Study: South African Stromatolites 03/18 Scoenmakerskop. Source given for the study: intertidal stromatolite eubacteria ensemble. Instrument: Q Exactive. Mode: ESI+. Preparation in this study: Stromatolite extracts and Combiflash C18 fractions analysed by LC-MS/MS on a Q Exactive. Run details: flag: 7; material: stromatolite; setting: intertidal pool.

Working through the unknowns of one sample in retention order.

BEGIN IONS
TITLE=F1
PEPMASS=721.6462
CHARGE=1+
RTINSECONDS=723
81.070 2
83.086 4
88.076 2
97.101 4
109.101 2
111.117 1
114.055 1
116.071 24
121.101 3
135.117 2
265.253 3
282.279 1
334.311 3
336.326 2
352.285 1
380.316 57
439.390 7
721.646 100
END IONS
Candidate ion formulas, none certain: C44H85N2O5+ 0.56. Under C44H85N2O5+: main product ions: 439.390 C26H51N2O3+, 380.316 C23H42NO3+, 334.311 C22H40NO+, 265.253 C18H33O+, 121.101 C9H13+, 116.071 C5H10NO2+, 97.101 C7H13+, 83.086 C6H11+.

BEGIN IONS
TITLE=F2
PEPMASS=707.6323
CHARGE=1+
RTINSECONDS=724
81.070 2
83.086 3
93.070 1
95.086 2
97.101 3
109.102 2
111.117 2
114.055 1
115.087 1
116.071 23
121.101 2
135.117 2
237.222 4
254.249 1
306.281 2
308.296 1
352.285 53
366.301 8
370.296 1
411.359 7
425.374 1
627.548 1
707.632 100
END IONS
By mass alone: 116.071 C5H10NO2+, 97.101 C7H13+, 83.086 C6H11+. Candidate ion formulas, none certain: C43H83N2O5+ 0.16.

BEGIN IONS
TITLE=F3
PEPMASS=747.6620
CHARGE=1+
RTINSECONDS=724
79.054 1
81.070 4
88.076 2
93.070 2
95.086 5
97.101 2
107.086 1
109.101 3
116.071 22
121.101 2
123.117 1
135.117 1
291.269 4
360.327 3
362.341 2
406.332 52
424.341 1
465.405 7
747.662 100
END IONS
By mass alone: 116.071 C5H10NO2+, 109.101 C8H13+, 95.086 C7H11+, 81.070 C6H9+. Candidate ion formulas, none certain: C46H87N2O5+ 0.40.

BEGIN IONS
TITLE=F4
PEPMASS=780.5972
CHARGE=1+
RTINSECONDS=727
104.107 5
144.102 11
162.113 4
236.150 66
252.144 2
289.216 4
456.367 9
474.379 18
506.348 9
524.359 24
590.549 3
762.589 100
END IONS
Neutral losses: H2O to 762.589. By mass alone: 144.102 C7H14NO2+.

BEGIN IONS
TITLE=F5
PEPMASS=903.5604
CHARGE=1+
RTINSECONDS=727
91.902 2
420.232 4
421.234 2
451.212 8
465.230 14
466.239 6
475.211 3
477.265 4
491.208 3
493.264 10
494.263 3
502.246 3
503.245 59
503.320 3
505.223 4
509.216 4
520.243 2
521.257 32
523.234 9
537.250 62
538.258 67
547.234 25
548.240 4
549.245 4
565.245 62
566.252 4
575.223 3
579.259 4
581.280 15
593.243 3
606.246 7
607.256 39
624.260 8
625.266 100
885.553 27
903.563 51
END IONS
Ion C55H75N4O7+, likely [M+H]+ of C55H74N4O7; structure open. Likely class: Tetrapyrroles and derivatives.
Peaks: 465.230 C29H29N4O2+; 466.239 C31H32NO3+; 493.264 C36H33N2+; 523.234 C31H31N4O4+; 537.250 C32H33N4O4+; 547.234 C33H31N4O4+; 565.245 C33H33N4O5+; 579.259 C34H35N4O5+; 581.280 C36H39NO6+•; 607.256 C35H35N4O6+; 625.266 C35H37N4O7+; 885.553 C55H73N4O6+ loss of H2O; 903.563 precursor
Structure candidates for C55H74N4O7 [M+H]+, most likely first: C=Cc1c(C)c2cc3nc(c4c5nc(cc6[nH]c(cc1[nH]2)c(C)c6CC)C(C)=C5C(=O)OC4(O)C(=O)OC)C(CCC(=O)OCC=C(C)CCCC(C)CCCC(C)CCCC(C)C)C3C (42%); other (58%)

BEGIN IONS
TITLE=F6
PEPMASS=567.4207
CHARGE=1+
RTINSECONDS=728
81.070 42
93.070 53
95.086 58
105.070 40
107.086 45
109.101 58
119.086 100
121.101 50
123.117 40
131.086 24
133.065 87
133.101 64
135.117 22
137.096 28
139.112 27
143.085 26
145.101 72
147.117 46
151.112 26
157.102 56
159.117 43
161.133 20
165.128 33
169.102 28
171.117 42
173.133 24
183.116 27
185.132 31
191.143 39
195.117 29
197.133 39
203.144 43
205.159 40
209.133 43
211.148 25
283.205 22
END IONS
[M+H]+ of C40H54O2; a weak lead is 4'-hydroxyechinenone, CC(C=CC=C(C)C=CC1=C(C)C(=O)CCC1(C)C)=CC=CC=C(C)C=CC=C(C)C=CC1=C(C)C(O)CCC1(C)C or something close to it. Likely class: Prenol lipids.
Peaks: 81.070 C6H9+; 93.070 C7H9+; 95.086 C7H11+; 105.070 C8H9+; 107.086 C8H11+; 109.101 C8H13+; 119.086 C9H11+; 121.101 C9H13+; 123.117 C9H15+; 131.086 C10H11+; 133.065 C9H9O+; 133.101 C10H13+; 135.117 C10H15+; 137.096 C9H13O+; 139.112 C9H15O+; 143.085 C11H11+; 145.101 C11H13+; 147.117 C11H15+; 151.112 C10H15O+; 157.102 C12H13+; 159.117 C12H15+; 161.133 C12H17+; 165.128 C11H17O+; 169.102 C13H13+; 171.117 C13H15+; 173.133 C13H17+; 183.116 C14H15+; 185.132 C14H17+; 191.143 C13H19O+; 195.117 C15H15+; 197.133 C15H17+; 203.144 C14H19O+; 205.159 C14H21O+; 209.133 C16H17+; 211.148 C16H19+; 283.205 C20H27O+
Structure candidates for C40H54O2 [M+H]+, most likely first: 3'-Hydroxyechinenone, CC(C=CC=C(C)C=CC1=C(C)CC(O)CC1(C)C)=CC=CC=C(C)C=CC=C(C)C=CC1=C(C)C(=O)CCC1(C)C (17%); 4'-hydroxyechinenone, CC(C=CC=C(C)C=CC1=C(C)C(=O)CCC1(C)C)=CC=CC=C(C)C=CC=C(C)C=CC1=C(C)C(O)CCC1(C)C (10%); CC(C=CC=C(C)C=CC1=C(C)C(=O)CCC1(C)C)=CC=CC=C(C)C=CC=C(C)C=CC1=C(C)CCC(O)C1(C)C (4%); other (69%)

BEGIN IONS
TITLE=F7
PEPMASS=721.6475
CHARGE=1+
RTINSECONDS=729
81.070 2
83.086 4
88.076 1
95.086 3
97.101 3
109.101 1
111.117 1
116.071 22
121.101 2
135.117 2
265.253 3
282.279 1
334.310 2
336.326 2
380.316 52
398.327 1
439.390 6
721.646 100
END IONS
By mass alone: 116.071 C5H10NO2+, 97.101 C7H13+, 83.086 C6H11+. Candidate ion formulas, none certain: C44H85N2O5+ 0.16.

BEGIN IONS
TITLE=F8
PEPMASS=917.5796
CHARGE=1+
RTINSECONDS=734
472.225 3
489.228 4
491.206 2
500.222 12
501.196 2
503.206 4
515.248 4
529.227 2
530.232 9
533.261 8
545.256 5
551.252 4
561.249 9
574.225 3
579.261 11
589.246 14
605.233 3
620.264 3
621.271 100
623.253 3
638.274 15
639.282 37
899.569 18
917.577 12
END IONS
Tentative composition C56H77N4O7+.
Peaks: 500.222 C34H30NO3+; 561.249 C34H33N4O4+; 579.261 C34H35N4O5+; 589.246 C35H33N4O5+; 621.271 C36H37N4O6+; 638.274 C36H38N4O7+•; 639.282 C36H39N4O7+; 899.569 C56H75N4O6+ loss of H2O; 917.577 precursor

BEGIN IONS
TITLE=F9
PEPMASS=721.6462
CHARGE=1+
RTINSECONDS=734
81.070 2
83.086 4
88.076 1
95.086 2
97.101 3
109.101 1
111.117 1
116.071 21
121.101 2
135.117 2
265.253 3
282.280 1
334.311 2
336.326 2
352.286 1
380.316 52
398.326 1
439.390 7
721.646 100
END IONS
Candidate ion formulas, none certain: C44H85N2O5+ 0.61. Under C44H85N2O5+: main product ions: 439.390 C26H51N2O3+, 380.316 C23H42NO3+, 265.253 C18H33O+, 121.101 C9H13+, 116.071 C5H10NO2+, 97.101 C7H13+, 95.086 C7H11+, 83.086 C6H11+.

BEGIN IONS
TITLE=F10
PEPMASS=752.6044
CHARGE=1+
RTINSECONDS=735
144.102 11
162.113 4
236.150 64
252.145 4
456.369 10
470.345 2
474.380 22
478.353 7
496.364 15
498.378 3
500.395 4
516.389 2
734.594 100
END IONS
Tentative composition C44H82NO8+. This scan alone may not settle the call.
Peaks: 144.102 C7H14NO2+; 162.113 C7H16NO3+; 236.150 C10H22NO5+; 252.145 C10H22NO6+; 456.369 C26H50NO5+; 474.380 C26H52NO6+; 478.353 C28H48NO5+; 496.364 C28H50NO6+; 734.594 C44H80NO7+ loss of H2O

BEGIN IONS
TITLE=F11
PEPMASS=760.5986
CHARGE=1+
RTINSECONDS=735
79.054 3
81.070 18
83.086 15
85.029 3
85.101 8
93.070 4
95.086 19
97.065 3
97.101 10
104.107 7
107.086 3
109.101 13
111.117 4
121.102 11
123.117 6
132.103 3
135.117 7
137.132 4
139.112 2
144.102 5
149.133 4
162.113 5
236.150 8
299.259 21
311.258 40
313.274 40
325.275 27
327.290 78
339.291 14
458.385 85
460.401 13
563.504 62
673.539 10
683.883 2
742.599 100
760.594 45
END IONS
By mass alone: 162.113 C7H16NO3+, 135.117 C10H15+, 123.117 C9H15+, 121.102 C9H13+, 109.101 C8H13+, 104.107 C5H14NO+, 97.101 C7H13+, 95.086 C7H11+, 85.101 C6H13+, 83.086 C6H11+, 81.070 C6H9+.

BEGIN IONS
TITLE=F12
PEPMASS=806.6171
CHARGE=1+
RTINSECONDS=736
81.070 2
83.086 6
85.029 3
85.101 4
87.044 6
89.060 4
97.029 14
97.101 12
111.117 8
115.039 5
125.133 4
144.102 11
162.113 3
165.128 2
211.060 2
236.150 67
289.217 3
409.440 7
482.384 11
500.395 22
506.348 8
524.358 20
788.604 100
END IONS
Neutral losses: H2O to 788.604. By mass alone: 144.102 C7H14NO2+, 111.117 C8H15+, 97.101 C7H13+, 97.029 C5H5O2+, 87.044 C4H7O2+, 83.086 C6H11+.

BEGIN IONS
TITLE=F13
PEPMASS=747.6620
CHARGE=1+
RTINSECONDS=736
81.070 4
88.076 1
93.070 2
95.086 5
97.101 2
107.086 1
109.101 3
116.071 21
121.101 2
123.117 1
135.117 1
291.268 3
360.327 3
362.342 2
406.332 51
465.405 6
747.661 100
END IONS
By mass alone: 116.071 C5H10NO2+, 109.101 C8H13+, 95.086 C7H11+, 81.070 C6H9+. Candidate ion formulas, none certain: C46H87N2O5+ 0.41.

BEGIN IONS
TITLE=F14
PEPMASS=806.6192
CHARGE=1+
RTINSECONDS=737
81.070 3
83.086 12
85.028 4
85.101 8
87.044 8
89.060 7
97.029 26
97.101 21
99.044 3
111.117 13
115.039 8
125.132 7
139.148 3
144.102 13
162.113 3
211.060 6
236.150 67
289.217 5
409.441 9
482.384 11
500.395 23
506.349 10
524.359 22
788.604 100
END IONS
By mass alone: 144.102 C7H14NO2+, 125.132 C9H17+, 115.039 C5H7O3+, 111.117 C8H15+, 97.101 C7H13+, 97.029 C5H5O2+, 89.060 C4H9O2+, 87.044 C4H7O2+, 85.101 C6H13+, 83.086 C6H11+.

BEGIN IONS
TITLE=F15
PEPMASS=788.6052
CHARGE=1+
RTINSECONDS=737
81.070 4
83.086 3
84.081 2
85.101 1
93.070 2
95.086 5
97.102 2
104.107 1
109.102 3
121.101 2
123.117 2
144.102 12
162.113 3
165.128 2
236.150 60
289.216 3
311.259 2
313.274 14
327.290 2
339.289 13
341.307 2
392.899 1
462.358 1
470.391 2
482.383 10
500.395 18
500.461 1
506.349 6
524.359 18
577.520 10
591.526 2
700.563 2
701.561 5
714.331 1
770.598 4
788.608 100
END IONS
By mass alone: 144.102 C7H14NO2+, 95.086 C7H11+, 83.086 C6H11+, 81.070 C6H9+.

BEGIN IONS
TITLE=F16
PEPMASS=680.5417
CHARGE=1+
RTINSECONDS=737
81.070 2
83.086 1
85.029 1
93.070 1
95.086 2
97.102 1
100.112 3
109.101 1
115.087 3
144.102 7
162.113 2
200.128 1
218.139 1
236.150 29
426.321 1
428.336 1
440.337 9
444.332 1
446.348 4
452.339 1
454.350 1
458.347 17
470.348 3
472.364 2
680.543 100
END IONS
By mass alone: 162.113 C7H16NO3+, 144.102 C7H14NO2+, 115.087 C5H11N2O+, 100.112 C6H14N+, 95.086 C7H11+, 81.070 C6H9+.
